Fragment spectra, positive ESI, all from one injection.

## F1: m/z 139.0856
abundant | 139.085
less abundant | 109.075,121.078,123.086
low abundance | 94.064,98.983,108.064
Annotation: The ion is C7H11N2O+. A better scan would help confirm this. Retention 5.1 min.

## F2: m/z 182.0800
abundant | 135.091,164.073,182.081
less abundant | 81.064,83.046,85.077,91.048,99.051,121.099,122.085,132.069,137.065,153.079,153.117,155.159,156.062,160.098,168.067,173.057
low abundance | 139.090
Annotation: Ion formula probably C9H12NO3+. A better scan would help confirm this. Retention 5.1 min.

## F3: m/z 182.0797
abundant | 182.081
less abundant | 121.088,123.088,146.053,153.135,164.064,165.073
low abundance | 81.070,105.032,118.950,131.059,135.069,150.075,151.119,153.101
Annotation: Ion formula probably C9H12NO3+. A better scan would help confirm this. Retention 5.1 min.

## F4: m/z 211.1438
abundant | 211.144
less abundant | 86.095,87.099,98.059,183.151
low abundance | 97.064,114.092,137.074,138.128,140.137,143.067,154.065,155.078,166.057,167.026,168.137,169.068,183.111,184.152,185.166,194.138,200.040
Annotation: [M+H]+ of C11H18N2O2; a weak lead is Cyclo(proline-leucine), CC(C)CC1NC(=O)C2CCCN2C1=O or something close to it. Retention 5.1 min.

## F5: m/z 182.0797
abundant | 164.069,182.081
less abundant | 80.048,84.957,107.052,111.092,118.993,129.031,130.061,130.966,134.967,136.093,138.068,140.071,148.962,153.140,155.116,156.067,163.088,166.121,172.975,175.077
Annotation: Ion formula probably C9H12NO3+. A better scan would help confirm this. Retention 5.2 min.

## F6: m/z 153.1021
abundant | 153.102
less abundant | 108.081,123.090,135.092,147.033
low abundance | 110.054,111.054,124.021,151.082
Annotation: C8H13N2O+; most likely C8H12N2O as [M+H]+. No structure assigned. Confidence 0.89. Retention 5.2 min.
Annotated peaks: 108.081 = C7H10N+ (CH3NO lost); 111.054 = C5H7N2O+ (C3H6 lost); 123.090 = C7H11N2+ (CH2O lost); 135.092 = C8H11N2+ (H2O lost); 153.102 = C8H13N2O+ (precursor)
Chance of each structure: 1-(3-propan-2-yl-1H-pyrazol-5-yl)ethane-1,2-diol, CC(C)c1cc(C(O)CO)[nH]n1 as [M+H-H2O]+ 0.11; [6-(dimethylamino)-3-pyridinyl]methanol, CN(C)c1ccc(CO)cn1 as [M+H]+ 0.08; CCc1cnc(CCO)cn1 as [M+H]+ (in silico) 0.05; Cc1cnc(CCO)c(C)n1 as [M+H]+ (in silico) 0.03; other 0.73

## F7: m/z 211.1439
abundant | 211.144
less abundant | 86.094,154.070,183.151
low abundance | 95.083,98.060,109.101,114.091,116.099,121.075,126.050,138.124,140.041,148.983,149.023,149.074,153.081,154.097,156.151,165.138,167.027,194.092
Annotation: [M+H]+ of C11H18N2O2; a weak lead is Cyclo(proline-leucine), CC(C)CC1NC(=O)C2CCCN2C1=O or something close to it. Retention 5.2 min.

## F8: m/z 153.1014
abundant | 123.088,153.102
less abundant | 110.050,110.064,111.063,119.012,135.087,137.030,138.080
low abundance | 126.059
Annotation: The ion is C8H13N2O+. A better scan would help confirm this. Retention 5.2 min.

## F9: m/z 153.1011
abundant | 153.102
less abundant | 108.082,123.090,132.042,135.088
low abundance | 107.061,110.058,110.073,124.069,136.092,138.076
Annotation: The ion is C8H13N2O+. A better scan would help confirm this. Retention 5.2 min.

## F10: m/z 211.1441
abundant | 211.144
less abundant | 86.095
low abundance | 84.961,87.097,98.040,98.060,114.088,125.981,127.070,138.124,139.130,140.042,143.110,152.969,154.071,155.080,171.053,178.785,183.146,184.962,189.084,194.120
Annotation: [M+H]+ of C11H18N2O2; a weak lead is Cyclo(proline-leucine), CC(C)CC1NC(=O)C2CCCN2C1=O or something close to it. Likely class: Carboxylic acids and derivatives. Confidence 0.57. Retention 5.2 min.
Annotated peaks: 86.095 = C5H12N+; 98.060 = C5H8NO+; 155.080 = C7H11N2O2+ (C4H8 lost); 211.144 = C11H19N2O2+ (precursor)
Chance of each structure for C11H18N2O2 [M+H]+: Cyclo(proline-leucine), CC(C)CC1NC(=O)C2CCCN2C1=O 0.57; CCCCC1NC(=O)C2CCCN2C1=O 0.05; other 0.38

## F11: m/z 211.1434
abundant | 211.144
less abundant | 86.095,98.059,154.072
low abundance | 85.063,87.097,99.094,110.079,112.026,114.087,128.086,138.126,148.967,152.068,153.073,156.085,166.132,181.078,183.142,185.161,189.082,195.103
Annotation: [M+H]+ of C11H18N2O2; a weak lead is Cyclo(proline-leucine), CC(C)CC1NC(=O)C2CCCN2C1=O or something close to it. Retention 5.3 min.

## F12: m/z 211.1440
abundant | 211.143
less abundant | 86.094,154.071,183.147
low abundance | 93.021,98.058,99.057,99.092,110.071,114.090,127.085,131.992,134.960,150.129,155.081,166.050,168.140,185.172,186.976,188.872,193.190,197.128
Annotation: [M+H]+ of C11H18N2O2; a weak lead is Cyclo(proline-leucine), CC(C)CC1NC(=O)C2CCCN2C1=O or something close to it. Confidence 0.57. Retention 5.4 min.
Annotated peaks: 86.094 = C5H12N+; 99.092 = C5H11N2+; 114.090 = C6H12NO+ (C5H7NO lost); 127.085 = C6H11N2O+ (C5H8O lost); 155.081 = C7H11N2O2+ (C4H8 lost); 183.147 = C10H19N2O+ (CO lost); 197.128 = C10H17N2O2+ (CH2 lost); 211.143 = C11H19N2O2+ (precursor)
Chance of each structure for C11H18N2O2 [M+H]+: Cyclo(proline-leucine), CC(C)CC1NC(=O)C2CCCN2C1=O 0.57; CCCCC1NC(=O)C2CCCN2C1=O 0.06; other 0.37

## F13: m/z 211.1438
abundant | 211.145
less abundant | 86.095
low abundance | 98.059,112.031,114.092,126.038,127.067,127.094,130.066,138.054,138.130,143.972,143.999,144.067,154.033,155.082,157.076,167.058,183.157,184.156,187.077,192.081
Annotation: Ion formula probably C11H19N2O2+. Confidence 0.76. Retention 5.4 min.
Annotated peaks: 86.095 = C5H12N+; 98.059 = C5H8NO+; 114.092 = C6H12NO+ (C5H7NO lost); 130.066 = C9H8N+ (C2H11NO2 lost); 138.054 = C7H8NO2+ (C4H11N lost); 155.082 = C7H11N2O2+ (C4H8 lost); 211.145 = C11H19N2O2+ (precursor)
Chance of each structure for C11H18N2O2 [M+H]+: Cyclo(proline-leucine), CC(C)CC1NC(=O)C2CCCN2C1=O 0.10; other 0.90

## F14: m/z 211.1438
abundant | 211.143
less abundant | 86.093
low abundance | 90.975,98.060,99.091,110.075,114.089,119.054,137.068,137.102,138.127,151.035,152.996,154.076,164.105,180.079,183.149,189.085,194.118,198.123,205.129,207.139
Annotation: Ion formula probably C11H19N2O2+. Retention 5.4 min.

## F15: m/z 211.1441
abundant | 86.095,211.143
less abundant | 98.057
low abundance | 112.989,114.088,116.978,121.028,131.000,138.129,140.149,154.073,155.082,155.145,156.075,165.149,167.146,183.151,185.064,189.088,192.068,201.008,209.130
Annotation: The ion is C11H19N2O2+. Retention 5.4 min.

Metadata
Organism or sample type: Hafnia alvei
Mass spectrometer: maXis 4G
Extract: solid-phase extraction, methanol eluate
Medium: tryptic soy broth
Material: culture supernatant
Dataset: AMG Bloom Attack
